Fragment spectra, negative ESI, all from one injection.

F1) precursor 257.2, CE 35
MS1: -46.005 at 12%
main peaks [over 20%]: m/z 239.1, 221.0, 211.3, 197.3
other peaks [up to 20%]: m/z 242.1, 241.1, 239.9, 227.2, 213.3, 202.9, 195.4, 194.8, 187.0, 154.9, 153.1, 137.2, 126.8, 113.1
Best ion formula, uncertain: C15H29O3-. This spectrum alone may not be enough to confirm it. RT 92.5 min.

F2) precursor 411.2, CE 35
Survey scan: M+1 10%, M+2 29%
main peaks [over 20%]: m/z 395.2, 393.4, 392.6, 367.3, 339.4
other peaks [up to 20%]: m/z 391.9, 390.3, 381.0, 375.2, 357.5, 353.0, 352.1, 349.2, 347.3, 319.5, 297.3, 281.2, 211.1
Ion formula C20H34F3O5-; adduct and structure open. Another ion of the same compound would help confirm this. RT 92.2 min.

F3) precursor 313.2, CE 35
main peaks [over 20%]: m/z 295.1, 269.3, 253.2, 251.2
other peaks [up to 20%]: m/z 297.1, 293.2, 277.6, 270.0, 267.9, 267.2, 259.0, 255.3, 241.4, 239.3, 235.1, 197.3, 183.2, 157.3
Best ion formula, uncertain: C18H33O4-. This scan alone may not settle the call. RT 92.4 min.

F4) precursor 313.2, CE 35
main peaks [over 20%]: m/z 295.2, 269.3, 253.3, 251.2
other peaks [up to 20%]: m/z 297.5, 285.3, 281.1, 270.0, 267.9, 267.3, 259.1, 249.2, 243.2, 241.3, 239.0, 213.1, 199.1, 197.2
Best ion formula, uncertain: C18H33O4-. This scan alone may not settle the call. RT 90.4 min.

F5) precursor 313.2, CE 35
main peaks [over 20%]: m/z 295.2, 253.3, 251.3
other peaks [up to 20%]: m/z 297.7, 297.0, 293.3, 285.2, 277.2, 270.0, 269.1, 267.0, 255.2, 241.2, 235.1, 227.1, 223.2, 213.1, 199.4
Best ion formula, uncertain: C18H33O4-. This scan alone may not settle the call. RT 91.9 min.

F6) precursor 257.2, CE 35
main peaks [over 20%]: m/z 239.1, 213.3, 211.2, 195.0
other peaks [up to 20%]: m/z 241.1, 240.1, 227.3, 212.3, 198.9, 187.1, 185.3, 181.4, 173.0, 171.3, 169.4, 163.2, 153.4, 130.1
Best ion formula, uncertain: C15H29O3-. This spectrum alone may not be enough to confirm it. RT 92.0 min.

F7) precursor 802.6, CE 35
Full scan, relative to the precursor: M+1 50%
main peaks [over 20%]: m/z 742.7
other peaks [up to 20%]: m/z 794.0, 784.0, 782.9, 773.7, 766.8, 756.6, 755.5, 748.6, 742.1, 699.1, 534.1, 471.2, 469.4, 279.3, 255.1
Best ion formula, uncertain: C43H81NO10P-. This spectrum alone may not be enough to confirm it. RT 91.3 min.

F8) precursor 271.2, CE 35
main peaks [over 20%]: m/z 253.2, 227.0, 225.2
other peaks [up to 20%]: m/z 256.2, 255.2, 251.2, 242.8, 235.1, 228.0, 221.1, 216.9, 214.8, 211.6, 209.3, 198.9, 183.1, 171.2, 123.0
Best ion formula, uncertain: C16H31O3-. This spectrum alone may not be enough to confirm it. RT 88.2 min.

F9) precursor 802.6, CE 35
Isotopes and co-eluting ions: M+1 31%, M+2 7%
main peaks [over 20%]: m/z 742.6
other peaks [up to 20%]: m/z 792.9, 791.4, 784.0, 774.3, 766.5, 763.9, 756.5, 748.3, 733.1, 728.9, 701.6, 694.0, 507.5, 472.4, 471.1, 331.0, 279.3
Best ion formula, uncertain: C43H81NO10P-. This spectrum alone may not be enough to confirm it. RT 88.5 min.

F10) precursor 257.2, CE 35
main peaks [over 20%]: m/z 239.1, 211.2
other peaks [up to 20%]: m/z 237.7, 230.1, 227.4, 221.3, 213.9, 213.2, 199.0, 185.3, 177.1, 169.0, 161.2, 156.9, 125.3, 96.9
Best ion formula, uncertain: C15H29O3-. This spectrum alone may not be enough to confirm it. RT 91.5 min.

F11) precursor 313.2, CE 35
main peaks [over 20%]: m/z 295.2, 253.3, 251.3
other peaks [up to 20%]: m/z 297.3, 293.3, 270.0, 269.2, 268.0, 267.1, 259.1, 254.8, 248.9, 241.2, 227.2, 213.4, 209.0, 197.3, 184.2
Best ion formula, uncertain: C18H33O4-. This scan alone may not settle the call. RT 89.0 min.

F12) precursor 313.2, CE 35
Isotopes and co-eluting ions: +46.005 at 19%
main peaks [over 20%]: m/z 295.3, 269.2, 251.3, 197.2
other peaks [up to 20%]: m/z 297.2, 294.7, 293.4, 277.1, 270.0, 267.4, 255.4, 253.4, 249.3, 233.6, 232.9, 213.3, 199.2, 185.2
Best ion formula, uncertain: C18H33O4-. This scan alone may not settle the call. RT 87.8 min.

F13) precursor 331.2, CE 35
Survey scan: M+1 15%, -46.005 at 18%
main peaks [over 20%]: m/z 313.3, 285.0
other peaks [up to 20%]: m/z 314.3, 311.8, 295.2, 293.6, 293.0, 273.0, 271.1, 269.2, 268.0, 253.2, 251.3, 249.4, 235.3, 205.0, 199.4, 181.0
Best ion formula, uncertain: C18H35O5-. Another ion of the same compound would help confirm this. RT 90.3 min.

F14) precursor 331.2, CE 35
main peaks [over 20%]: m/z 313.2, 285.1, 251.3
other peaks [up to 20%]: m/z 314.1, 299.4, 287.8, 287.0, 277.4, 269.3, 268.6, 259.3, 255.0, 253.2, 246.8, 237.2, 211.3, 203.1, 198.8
Best ion formula, uncertain: C18H35O5-. Another ion of the same compound would help confirm this. RT 89.1 min.

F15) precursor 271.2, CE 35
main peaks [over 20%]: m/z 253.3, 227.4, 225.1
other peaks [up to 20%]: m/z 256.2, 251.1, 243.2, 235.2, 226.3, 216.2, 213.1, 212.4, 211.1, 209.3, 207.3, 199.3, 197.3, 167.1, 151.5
Best ion formula, uncertain: C16H31O3-. This scan alone may not settle the call. RT 90.6 min.

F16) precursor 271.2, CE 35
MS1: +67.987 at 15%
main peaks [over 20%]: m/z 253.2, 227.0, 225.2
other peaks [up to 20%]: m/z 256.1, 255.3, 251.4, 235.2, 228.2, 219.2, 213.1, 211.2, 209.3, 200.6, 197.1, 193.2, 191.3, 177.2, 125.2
Best ion formula, uncertain: C16H31O3-. This spectrum alone may not be enough to confirm it. RT 91.7 min.

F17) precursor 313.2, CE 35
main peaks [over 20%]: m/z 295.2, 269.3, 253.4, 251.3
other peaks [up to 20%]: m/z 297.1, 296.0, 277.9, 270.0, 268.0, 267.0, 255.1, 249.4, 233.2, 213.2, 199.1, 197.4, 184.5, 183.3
Best ion formula, uncertain: C18H33O4-. This spectrum alone may not be enough to confirm it. RT 89.8 min.

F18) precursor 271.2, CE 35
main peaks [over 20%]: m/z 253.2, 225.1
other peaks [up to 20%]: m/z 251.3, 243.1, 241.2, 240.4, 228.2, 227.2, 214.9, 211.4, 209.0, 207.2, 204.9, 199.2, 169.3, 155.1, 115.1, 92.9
Best ion formula, uncertain: C16H31O3-. This scan alone may not settle the call. RT 88.8 min.

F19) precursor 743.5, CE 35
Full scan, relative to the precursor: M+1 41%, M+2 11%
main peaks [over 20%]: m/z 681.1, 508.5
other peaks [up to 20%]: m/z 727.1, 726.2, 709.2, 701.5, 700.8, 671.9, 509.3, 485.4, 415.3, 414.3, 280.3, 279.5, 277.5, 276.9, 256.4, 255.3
Best ion formula, uncertain: C38H73NaO10P-. Another ion of the same compound would help confirm this. RT 92.5 min.

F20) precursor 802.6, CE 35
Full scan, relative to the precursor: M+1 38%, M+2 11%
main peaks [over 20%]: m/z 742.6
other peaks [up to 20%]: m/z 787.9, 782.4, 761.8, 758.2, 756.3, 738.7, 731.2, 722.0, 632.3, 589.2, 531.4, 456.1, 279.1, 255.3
Best ion formula, uncertain: C43H81NO10P-. This spectrum alone may not be enough to confirm it. RT 89.6 min.

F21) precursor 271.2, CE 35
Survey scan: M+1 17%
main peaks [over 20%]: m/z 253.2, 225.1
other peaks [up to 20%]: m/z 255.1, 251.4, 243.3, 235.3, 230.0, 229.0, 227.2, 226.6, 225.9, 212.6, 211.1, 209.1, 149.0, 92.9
Best ion formula, uncertain: C16H31O3-. This scan alone may not settle the call. RT 92.4 min.

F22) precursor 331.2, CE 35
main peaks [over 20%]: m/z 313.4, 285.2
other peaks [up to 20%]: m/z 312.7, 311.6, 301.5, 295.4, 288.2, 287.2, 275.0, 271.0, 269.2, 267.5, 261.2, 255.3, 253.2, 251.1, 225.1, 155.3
Best ion formula, uncertain: C18H35O5-. Another ion of the same compound would help confirm this. RT 88.6 min.

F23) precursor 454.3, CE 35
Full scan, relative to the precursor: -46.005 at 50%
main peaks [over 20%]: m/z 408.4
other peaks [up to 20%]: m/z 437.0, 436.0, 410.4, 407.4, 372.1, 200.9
Best ion formula, uncertain: C26H36N3O4-. This scan alone may not settle the call. RT 88.8 min.

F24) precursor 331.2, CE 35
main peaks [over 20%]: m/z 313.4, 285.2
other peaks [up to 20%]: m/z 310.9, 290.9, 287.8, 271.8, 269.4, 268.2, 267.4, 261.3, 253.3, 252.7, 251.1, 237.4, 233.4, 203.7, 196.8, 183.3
Best ion formula, uncertain: C18H35O5-. Another ion of the same compound would help confirm this. RT 88.0 min.

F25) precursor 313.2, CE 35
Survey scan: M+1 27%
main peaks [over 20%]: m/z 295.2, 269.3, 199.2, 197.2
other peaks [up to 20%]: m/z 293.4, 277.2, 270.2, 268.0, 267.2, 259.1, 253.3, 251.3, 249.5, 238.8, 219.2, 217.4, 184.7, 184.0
Best ion formula, uncertain: C18H33O4-. This scan alone may not settle the call. RT 88.3 min.

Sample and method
Instrument: LTQ-FT (Thermo Fisher Scientific)
Run details: blank injection
Project: LC-MS analysis of parsley
Repository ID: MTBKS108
